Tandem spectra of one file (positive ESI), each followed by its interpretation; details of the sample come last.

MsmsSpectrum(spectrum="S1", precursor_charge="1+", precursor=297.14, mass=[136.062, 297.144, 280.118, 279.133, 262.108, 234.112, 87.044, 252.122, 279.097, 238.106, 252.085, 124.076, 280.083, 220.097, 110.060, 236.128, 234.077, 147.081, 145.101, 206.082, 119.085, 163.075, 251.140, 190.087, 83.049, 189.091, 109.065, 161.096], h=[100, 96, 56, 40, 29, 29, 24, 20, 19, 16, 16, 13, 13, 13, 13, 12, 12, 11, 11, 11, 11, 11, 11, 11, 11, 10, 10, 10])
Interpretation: Low-mass fragments fit 87.044 C4H7O2+. RT = 155 s

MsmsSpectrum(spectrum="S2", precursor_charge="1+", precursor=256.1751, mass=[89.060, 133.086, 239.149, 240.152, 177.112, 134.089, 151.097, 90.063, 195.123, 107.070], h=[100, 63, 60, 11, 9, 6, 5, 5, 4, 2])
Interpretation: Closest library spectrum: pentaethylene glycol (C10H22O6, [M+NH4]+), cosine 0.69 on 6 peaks; too weak to name it. RT = 147 s

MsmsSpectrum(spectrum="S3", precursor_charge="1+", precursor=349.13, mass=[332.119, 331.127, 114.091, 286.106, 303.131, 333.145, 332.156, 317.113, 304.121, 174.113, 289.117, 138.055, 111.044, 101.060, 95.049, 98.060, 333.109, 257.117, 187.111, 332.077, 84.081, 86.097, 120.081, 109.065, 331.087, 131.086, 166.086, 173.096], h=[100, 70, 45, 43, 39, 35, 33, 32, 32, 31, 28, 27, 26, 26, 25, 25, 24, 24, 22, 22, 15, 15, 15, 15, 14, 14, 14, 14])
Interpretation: Low-mass fragments fit 131.086 C10H11+, 86.097 C5H12N+, 84.081 C5H10N+. Often a marker: 84.081 (lysine or pipecolate immonium); isomers are possible. RT = 156 s

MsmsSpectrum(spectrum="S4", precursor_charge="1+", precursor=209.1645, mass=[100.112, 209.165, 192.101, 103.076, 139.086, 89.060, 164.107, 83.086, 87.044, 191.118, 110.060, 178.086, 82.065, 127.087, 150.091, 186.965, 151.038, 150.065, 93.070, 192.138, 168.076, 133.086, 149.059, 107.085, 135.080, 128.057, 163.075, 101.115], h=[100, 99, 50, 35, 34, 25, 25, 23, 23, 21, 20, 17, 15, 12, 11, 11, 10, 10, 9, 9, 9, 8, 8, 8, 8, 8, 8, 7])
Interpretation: Low-mass fragments fit 100.112 C6H14N+, 93.070 C7H9+, 83.086 C6H11+, 82.065 C5H8N+. RT = 158 s

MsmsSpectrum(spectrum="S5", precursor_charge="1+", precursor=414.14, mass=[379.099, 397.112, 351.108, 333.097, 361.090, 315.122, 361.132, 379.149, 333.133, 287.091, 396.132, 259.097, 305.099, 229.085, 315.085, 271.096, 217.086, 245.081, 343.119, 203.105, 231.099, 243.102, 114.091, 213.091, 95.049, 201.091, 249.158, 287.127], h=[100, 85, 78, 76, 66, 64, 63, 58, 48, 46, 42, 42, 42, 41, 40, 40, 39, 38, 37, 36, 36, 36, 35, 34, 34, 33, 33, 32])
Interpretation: No confident match or formula. RT = 158 s

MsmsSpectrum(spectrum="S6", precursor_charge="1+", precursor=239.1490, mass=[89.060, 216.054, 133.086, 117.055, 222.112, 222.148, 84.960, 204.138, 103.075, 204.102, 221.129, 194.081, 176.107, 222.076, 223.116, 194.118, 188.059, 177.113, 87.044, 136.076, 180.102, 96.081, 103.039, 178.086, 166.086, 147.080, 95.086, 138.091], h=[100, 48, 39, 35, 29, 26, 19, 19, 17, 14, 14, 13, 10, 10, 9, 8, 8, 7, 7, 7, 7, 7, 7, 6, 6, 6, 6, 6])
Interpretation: Low-mass fragments fit 96.081 C6H10N+, 89.060 C4H9O2+. Often a marker: 89.060 (polyethylene glycol unit); isomers are possible. RT = 152 s

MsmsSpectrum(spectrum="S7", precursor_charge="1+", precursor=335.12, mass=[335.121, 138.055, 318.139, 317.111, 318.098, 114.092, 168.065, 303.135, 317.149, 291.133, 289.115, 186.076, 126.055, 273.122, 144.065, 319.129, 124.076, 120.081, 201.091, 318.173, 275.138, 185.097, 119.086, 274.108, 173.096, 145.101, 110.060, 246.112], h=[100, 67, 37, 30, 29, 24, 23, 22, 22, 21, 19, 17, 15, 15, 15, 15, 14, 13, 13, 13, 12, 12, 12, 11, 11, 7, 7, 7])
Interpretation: Low-mass fragments fit 119.086 C9H11+. RT = 155 s

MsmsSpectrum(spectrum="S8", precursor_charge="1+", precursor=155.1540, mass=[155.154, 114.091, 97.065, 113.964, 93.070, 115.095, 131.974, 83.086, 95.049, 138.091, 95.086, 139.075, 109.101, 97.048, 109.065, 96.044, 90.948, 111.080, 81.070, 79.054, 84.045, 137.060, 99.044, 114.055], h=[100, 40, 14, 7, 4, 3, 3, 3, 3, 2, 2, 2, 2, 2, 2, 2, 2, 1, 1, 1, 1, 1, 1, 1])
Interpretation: Low-mass fragments fit 95.086 C7H11+, 83.086 C6H11+. RT = 159 s

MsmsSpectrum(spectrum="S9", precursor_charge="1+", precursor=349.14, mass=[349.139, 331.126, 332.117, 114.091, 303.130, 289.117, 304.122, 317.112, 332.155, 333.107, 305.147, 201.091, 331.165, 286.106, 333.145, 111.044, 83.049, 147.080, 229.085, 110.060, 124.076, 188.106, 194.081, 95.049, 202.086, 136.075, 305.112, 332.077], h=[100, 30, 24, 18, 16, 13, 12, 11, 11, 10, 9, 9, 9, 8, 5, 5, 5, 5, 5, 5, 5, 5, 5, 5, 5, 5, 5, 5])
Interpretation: Unknown. RT = 149 s

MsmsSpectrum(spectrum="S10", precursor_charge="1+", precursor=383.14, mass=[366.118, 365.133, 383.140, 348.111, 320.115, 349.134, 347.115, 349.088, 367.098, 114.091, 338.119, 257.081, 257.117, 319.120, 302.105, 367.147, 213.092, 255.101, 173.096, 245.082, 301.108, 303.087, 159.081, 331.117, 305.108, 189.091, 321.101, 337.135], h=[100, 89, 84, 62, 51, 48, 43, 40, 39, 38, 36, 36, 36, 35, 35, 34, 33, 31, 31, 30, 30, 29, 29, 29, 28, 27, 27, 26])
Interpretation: Reads as metal adduct ion. Estimated probability 0.67. RT = 157 s

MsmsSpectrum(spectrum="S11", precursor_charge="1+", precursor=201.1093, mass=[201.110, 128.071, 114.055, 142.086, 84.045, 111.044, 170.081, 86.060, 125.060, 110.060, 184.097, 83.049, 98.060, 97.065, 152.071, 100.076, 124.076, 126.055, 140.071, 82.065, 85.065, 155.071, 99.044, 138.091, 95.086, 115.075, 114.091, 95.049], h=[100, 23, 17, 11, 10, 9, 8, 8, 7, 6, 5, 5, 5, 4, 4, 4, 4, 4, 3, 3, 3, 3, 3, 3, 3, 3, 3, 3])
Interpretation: Not annotated. RT = 152 s

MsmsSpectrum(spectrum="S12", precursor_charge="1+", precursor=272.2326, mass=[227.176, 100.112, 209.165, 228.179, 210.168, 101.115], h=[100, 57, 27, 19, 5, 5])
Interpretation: Low-mass fragments fit 100.112 C6H14N+. RT = 157 s

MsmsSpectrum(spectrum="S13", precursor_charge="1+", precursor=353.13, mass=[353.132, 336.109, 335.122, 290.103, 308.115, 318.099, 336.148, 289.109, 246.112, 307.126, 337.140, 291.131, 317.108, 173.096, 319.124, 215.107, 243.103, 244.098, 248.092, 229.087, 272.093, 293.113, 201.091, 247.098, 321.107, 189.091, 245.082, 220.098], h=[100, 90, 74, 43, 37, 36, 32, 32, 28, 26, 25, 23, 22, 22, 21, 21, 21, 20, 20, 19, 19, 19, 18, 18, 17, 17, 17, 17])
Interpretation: Unassigned. RT = 158 s

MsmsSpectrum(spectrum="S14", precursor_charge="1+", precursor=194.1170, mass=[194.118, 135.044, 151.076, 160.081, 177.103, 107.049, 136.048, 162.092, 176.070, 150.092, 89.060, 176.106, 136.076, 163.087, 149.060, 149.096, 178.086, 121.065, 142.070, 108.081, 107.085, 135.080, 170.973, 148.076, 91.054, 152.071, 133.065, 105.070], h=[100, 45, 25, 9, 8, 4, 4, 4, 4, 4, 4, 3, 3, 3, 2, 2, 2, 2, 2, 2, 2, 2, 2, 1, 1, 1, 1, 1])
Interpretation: Low-mass fragments fit 89.060 C4H9O2+. RT = 160 s

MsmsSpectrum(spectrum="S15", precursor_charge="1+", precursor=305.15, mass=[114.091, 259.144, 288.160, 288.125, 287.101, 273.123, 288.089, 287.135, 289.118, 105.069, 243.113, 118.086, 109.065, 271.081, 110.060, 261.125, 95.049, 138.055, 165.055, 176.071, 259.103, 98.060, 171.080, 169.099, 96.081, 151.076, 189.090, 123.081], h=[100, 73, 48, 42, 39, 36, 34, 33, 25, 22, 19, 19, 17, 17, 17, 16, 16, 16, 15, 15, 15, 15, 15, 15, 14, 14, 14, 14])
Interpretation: Low-mass fragments fit 118.086 C5H12NO2+. RT = 148 s

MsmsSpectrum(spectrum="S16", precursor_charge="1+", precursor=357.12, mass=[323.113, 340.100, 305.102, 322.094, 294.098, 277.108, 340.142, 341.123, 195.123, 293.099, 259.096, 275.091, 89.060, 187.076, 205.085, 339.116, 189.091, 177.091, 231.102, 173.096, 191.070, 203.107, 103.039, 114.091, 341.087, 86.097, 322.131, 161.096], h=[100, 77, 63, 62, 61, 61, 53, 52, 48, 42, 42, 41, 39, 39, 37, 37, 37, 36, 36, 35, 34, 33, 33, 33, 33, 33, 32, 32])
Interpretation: Probably not a sample metabolite as such: calcium adduct ion, CaC13H23N3O6+. Estimated probability 0.64. RT = 156 s

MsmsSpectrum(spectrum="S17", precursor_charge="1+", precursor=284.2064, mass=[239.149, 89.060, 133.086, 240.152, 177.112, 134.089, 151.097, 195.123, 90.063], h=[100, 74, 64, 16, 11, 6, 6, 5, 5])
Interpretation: Unassigned. RT = 148 s

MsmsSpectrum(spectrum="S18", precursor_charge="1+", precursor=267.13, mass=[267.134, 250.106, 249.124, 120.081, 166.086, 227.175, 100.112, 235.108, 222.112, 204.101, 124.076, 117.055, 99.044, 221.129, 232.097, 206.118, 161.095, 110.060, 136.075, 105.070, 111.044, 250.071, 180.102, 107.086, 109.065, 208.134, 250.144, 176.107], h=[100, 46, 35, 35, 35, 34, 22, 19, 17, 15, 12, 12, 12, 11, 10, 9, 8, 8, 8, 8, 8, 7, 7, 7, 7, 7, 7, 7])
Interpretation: Low-mass fragments fit 117.055 C5H9O3+, 107.086 C8H11+, 100.112 C6H14N+. RT = 157 s

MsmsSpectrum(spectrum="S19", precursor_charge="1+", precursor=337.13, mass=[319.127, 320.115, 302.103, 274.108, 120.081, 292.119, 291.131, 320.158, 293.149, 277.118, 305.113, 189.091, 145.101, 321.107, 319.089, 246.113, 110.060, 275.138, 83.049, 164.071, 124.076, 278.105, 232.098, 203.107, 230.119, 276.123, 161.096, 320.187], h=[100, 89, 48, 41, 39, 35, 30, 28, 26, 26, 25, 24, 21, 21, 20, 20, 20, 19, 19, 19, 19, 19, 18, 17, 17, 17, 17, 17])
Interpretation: Reads as metal adduct ion. Estimated probability 0.65. RT = 154 s

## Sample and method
Source given for the study: environmental samples
Mass spectrometer: Q Exactive
Preparation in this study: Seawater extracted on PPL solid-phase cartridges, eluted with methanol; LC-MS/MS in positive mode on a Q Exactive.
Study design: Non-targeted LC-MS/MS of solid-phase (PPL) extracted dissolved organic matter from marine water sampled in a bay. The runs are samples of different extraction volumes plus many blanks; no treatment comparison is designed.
Method: positive mode
Material: seawater dissolved organic matter
Extract: PPL solid-phase extraction
Study: Marine DOM Hawaii K-Bay Survey
